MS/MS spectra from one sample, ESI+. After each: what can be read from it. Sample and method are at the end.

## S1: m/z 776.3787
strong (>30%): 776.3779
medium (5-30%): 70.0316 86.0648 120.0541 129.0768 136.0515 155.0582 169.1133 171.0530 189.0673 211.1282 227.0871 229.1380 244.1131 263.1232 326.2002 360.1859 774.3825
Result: Unassigned. RT 236 s.

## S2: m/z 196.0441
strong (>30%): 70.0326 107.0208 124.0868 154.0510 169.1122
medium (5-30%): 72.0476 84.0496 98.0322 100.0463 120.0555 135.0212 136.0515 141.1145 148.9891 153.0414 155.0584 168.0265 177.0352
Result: No annotation. RT 103 s.

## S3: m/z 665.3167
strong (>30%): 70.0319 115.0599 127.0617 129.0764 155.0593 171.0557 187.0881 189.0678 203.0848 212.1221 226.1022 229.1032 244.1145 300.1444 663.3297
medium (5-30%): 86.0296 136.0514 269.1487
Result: No annotation. RT 153 s.

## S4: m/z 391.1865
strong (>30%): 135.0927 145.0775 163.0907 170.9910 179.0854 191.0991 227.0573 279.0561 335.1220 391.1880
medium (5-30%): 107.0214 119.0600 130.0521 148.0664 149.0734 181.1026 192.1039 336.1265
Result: Mass differences fit C4H8 to 335.1220. Low-mass fragments fit 119.0600 C7H7N2+. RT 298 s.

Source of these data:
Organism: Micrococcus sp.
MS platform: impact HD
This injection: setting: human skin isolate; material: culture extract of skin isolate; extract: SPE HLB, 100% MeOH elution; medium: TSB
Study: Human Skin Microbiome Isolates
